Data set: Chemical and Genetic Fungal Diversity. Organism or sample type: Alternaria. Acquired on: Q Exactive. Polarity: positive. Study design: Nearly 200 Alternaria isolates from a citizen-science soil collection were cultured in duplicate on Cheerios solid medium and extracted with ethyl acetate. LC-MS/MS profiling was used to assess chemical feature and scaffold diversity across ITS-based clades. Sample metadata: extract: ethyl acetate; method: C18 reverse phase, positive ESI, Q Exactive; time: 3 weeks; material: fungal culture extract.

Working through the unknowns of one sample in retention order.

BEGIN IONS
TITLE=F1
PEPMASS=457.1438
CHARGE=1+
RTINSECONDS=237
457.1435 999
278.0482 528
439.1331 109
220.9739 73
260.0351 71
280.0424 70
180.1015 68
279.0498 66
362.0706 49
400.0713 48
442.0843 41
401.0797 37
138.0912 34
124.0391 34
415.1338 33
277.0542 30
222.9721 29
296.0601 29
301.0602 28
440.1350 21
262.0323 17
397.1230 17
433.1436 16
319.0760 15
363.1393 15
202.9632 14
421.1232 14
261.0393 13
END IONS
Neutral losses: H2O to 439.1331. Fragments with one fitting formula: 138.0912 C8H12NO+, 124.0391 C6H6NO2+. No confident formula. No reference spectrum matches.

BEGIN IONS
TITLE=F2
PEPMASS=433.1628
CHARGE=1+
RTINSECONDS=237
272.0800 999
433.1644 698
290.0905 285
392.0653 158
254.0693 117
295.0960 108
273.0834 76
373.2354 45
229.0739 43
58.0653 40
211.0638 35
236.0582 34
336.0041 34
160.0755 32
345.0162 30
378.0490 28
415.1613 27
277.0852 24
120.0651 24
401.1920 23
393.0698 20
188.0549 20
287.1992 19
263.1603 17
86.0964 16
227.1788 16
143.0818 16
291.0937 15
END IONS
Ranked ion formulas (unconfirmed): C18H29N2O8S+, score 0.44. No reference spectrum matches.

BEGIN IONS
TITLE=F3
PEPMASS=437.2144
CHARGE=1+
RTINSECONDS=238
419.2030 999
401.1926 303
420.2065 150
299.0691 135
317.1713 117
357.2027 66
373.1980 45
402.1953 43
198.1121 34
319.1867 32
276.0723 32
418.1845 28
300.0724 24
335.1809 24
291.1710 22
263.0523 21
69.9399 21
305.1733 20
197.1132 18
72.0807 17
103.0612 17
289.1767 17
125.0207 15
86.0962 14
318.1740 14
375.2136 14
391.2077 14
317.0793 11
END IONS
Neutral losses: H2O to 419.2030, 2 H2O to 401.1926. No confident formula. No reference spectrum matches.

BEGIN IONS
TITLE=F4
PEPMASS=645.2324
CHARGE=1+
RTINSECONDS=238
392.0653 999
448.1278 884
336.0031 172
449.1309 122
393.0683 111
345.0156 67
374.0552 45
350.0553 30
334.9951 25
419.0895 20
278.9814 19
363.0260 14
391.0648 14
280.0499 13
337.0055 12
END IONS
Best ion formula, uncertain: C33H39O13+. The selected precursor is its M+2 isotope peak.

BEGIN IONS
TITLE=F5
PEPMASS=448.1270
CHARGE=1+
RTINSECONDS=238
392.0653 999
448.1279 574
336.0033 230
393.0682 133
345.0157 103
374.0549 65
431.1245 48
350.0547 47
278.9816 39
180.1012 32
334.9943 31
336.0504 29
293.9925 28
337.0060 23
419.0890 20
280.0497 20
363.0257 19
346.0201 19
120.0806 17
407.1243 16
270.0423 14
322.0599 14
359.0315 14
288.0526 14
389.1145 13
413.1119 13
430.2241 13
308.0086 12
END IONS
Likely metal adduct ion. Confidence 0.50.

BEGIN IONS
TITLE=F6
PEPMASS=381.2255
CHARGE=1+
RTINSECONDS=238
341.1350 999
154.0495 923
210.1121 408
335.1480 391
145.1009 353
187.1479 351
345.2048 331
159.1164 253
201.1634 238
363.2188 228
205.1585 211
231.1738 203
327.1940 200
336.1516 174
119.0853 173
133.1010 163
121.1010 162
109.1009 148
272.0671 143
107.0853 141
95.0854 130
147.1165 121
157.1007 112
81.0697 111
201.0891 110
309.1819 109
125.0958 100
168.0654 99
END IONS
C21H33O6+; most likely C21H32O6 as [M+H]+. No structure assigned. Confidence 0.89.
Assigned peaks: m/z 345.2048 C21H29O4+ (loss of 2 H2O); m/z 327.1940 C21H27O3+ (loss of 3 H2O); m/z 231.1738 C16H23O+; m/z 205.1585 C14H21O+; m/z 201.1634 C15H21+; m/z 187.1479 C14H19+; m/z 159.1164 C12H15+; m/z 157.1007 C12H13+; m/z 147.1165 C11H15+; m/z 145.1009 C11H13+; m/z 133.1010 C10H13+; m/z 125.0958 C8H13O+; m/z 121.1010 C9H13+; m/z 119.0853 C9H11+; m/z 109.1009 C8H13+; m/z 107.0853 C8H11+; m/z 95.0854 C7H11+; m/z 81.0697 C6H9+

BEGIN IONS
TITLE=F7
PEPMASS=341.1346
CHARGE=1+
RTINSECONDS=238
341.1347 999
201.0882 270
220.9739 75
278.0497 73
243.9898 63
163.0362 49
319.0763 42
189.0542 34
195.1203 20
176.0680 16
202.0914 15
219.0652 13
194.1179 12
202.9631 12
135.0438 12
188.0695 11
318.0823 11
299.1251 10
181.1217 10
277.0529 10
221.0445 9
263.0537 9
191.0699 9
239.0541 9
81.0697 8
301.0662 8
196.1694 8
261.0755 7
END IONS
C18H22NaO5+; most likely C18H22O5 as [M+Na]+. No structure assigned. This ion alone may not settle the call. Confidence 0.83.
Assigned peaks: m/z 341.1347 C18H22NaO5+ precursor; m/z 219.0652 C12H11O4+; m/z 201.0882 C11H14NaO2+; m/z 189.0542 C11H9O3+; m/z 163.0362 C7H8NaO3+; m/z 135.0438 C8H7O2+

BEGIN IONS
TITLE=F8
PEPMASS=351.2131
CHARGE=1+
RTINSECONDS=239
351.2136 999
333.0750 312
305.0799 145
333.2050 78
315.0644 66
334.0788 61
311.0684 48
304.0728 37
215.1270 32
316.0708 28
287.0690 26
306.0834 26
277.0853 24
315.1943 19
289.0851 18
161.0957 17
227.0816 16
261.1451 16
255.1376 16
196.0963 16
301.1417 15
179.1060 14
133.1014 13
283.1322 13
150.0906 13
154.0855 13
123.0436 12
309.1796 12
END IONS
C18H32NaO5+; most likely C18H32O5 as [M+Na]+. No structure assigned.

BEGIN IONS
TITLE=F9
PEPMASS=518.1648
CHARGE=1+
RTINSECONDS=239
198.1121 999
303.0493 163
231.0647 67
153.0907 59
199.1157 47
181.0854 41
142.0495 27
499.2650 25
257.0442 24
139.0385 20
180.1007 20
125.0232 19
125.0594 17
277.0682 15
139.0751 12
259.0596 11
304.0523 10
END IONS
Best ion formula, uncertain: C25H28NO11+. This ion alone may not settle the call. Confidence 0.64.
Assigned peaks: m/z 303.0493 C15H11O7+; m/z 231.0647 C13H11O4+; m/z 198.1121 C10H16NO3+; m/z 181.0854 C10H13O3+; m/z 153.0907 C9H13O2+

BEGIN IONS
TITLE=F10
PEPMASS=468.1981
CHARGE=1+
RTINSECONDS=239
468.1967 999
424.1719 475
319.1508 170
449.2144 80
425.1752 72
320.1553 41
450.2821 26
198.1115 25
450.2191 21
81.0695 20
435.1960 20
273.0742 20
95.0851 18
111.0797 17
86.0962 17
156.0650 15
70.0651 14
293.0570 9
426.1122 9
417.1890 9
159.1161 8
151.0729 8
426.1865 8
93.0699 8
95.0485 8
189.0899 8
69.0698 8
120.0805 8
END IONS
Best ion formula, uncertain: C24H31NNaO7+. Confidence 0.72.
Assigned peaks: m/z 468.1967 C24H31NNaO7+ precursor; m/z 424.1719 C22H27NNaO6+ (loss of C2H4O); m/z 319.1508 C16H24NaO5+; m/z 198.1115 C10H16NO3+; m/z 81.0695 C6H9+

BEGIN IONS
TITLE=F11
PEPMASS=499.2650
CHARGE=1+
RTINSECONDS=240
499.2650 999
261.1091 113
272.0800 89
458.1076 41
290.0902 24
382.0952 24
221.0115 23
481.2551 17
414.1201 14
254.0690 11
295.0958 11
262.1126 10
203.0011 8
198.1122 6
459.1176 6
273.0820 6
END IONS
Best ion formula, uncertain: C27H40NaO7+. Confidence 0.68.
Assigned peaks: m/z 499.2650 C27H40NaO7+ precursor; m/z 481.2551 C27H38NaO6+ (loss of H2O); m/z 261.1091 C13H18NaO4+

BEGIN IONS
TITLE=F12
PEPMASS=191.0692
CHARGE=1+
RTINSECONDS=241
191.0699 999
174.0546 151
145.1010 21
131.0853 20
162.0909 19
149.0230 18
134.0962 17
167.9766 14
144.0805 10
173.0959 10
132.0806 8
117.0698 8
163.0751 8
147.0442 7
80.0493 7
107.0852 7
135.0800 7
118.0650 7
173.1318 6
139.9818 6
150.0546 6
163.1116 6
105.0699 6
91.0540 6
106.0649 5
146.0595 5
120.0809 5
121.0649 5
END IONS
Best ion formula, uncertain: C11H11O3+. A better scan would help confirm this.

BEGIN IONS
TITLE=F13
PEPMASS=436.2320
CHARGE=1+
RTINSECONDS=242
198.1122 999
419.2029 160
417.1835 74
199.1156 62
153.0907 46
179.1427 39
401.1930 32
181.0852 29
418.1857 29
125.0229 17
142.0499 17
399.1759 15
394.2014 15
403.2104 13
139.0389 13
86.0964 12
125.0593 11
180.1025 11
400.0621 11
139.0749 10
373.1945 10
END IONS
Best ion formula, uncertain: C23H34NO7+. This ion alone may not settle the call. Confidence 0.55.
Assigned peaks: m/z 198.1122 C10H16NO3+; m/z 153.0907 C9H13O2+

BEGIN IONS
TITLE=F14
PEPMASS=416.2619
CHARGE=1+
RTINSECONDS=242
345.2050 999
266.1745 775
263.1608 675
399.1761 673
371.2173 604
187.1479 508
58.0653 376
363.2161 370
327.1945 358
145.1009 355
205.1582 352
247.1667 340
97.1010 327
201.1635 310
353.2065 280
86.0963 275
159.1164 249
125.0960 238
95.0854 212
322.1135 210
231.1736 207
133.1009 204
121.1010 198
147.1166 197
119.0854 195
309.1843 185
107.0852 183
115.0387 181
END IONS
Best ion formula, uncertain: C21H38NO7+. Confidence 0.81.
Assigned peaks: m/z 363.2161 C21H31O5+ (loss of 2 H2O + NH3); m/z 345.2050 C21H29O4+ (loss of H9NO3); m/z 327.1945 C21H27O3+ (loss of H11NO4); m/z 266.1745 C15H24NO3+; m/z 205.1582 C14H21O+; m/z 201.1635 C15H21+; m/z 187.1479 C14H19+; m/z 159.1164 C12H15+; m/z 147.1166 C11H15+; m/z 145.1009 C11H13+; m/z 133.1009 C10H13+; m/z 125.0960 C8H13O+; m/z 121.1010 C9H13+; m/z 119.0854 C9H11+; m/z 115.0387 C5H7O3+; m/z 107.0852 C8H11+; m/z 97.1010 C7H13+; m/z 95.0854 C7H11+

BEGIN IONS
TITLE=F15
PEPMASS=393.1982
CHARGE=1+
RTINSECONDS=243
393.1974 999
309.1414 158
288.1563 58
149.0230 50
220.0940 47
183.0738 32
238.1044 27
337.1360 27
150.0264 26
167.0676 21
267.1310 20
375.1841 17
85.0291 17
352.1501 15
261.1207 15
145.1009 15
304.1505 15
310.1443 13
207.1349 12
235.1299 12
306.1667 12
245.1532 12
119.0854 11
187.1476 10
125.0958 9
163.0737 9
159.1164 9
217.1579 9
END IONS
C18H30N2NaO6+; most likely C18H30N2O6 as [M+Na]+. No structure assigned. A better scan would help confirm this. Confidence 0.74.
Assigned peaks: m/z 393.1974 C18H30N2NaO6+ precursor; m/z 337.1360 C14H22N2NaO6+ (loss of C4H8); m/z 309.1414 C13H22N2NaO5+ (loss of C5H8O); m/z 306.1667 C15H25NNaO4+ (loss of C3H5NO2); m/z 304.1505 C15H23NNaO4+ (loss of C3H7NO2); m/z 288.1563 C15H23NNaO3+; m/z 267.1310 C11H20N2NaO4+; m/z 261.1207 C12H18N2NaO3+; m/z 245.1532 C16H21O2+; m/z 238.1044 C10H17NNaO4+; m/z 235.1299 C12H20NaO3+; m/z 220.0940 C10H15NNaO3+; m/z 217.1579 C15H21O+; m/z 207.1349 C11H20NaO2+; m/z 187.1476 C14H19+; m/z 183.0738 C6H12N2NaO3+; m/z 167.0676 C7H12NaO3+; m/z 159.1164 C12H15+; m/z 149.0230 C8H5O3+; m/z 145.1009 C11H13+; m/z 125.0958 C8H13O+; m/z 119.0854 C9H11+; m/z 85.0291 C4H5O2+
Possible structures for C18H30N2O6 [M+Na]+ (probability): CC(C)OCCOCc1ccc(OCC(O)CN(N=O)C(C)C)cc1O (in silico) 6%; CC(C)OCCOCc1ccc(OCC(O)CN(N=O)C(C)C)c(O)c1 (in silico) 3%; CC(CO)OCCOCc1ccc(OCC(O)CN(N=O)C(C)C)cc1 (in silico) 3%; not listed 88%

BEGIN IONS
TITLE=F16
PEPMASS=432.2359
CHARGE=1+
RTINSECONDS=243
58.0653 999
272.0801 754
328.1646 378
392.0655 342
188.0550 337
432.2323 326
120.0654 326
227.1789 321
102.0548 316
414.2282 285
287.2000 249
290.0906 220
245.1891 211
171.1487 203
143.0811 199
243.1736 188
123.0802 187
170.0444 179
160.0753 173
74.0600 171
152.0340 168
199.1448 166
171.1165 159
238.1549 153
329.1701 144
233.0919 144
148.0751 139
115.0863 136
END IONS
C24H34NO6+; most likely C24H33NO6 as [M+H]+. No structure assigned. A better scan would help confirm this. Confidence 0.85.
Assigned peaks: m/z 432.2323 C24H34NO6+ precursor; m/z 287.2000 C19H27O2+; m/z 245.1891 C17H25O+; m/z 243.1736 C17H23O+; m/z 227.1789 C17H23+; m/z 188.0550 C7H10NO5+; m/z 171.1165 C13H15+; m/z 170.0444 C7H8NO4+; m/z 160.0753 C10H10NO+; m/z 152.0340 C7H6NO3+; m/z 148.0751 C9H10NO+; m/z 123.0802 C8H11O+; m/z 120.0654 C4H10NO3+; m/z 102.0548 C4H8NO2+; m/z 74.0600 C3H8NO+; m/z 58.0653 C3H8N+

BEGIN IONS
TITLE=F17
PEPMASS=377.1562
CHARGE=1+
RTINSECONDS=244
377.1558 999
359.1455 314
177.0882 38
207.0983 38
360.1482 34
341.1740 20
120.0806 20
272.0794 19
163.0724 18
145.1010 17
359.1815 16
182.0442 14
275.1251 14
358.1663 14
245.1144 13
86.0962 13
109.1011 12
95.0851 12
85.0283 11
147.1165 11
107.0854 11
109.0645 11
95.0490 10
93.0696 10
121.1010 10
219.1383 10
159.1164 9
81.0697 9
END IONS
C18H26NaO7+; most likely C18H26O7 as [M+Na]+. No structure assigned. Confidence 0.80.
Assigned peaks: m/z 377.1558 C18H26NaO7+ precursor; m/z 359.1455 C18H24NaO6+ (loss of H2O); m/z 275.1251 C14H20NaO4+; m/z 245.1144 C13H18NaO3+; m/z 207.0983 C10H16NaO3+; m/z 177.0882 C9H14NaO2+; m/z 163.0724 C8H12NaO2+; m/z 145.1010 C11H13+

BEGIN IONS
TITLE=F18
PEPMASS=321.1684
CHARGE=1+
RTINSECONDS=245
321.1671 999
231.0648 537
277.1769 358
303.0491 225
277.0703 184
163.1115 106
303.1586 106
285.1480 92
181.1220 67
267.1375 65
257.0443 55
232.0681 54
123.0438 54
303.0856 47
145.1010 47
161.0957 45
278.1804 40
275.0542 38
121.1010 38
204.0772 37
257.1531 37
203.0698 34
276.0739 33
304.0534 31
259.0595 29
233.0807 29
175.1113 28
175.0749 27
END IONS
Neutral losses: H2O to 303.1586, 2 H2O to 285.1480, 3 H2O to 267.1375. Fragments with one fitting formula: 163.1115 C11H15O+, 145.1010 C11H13+, 123.0438 C7H7O2+, 121.1010 C9H13+. No confident formula. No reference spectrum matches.

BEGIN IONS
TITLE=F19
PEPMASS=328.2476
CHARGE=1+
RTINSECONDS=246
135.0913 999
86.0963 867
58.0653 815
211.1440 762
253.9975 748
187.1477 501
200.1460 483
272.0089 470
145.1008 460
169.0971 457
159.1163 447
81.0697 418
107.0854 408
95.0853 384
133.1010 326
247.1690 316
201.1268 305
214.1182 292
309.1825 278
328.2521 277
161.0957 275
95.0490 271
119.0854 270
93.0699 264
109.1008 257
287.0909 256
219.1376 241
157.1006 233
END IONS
Best ion formula, uncertain: C18H34NO4+. Confidence 0.73.
Assigned peaks: m/z 247.1690 C16H23O2+ (loss of C2H11NO2); m/z 161.0957 C11H13O+; m/z 159.1163 C12H15+; m/z 157.1006 C12H13+; m/z 145.1008 C11H13+; m/z 133.1010 C10H13+; m/z 119.0854 C9H11+; m/z 109.1008 C8H13+; m/z 107.0854 C8H11+; m/z 95.0853 C7H11+; m/z 95.0490 C6H7O+; m/z 93.0699 C7H9+; m/z 81.0697 C6H9+
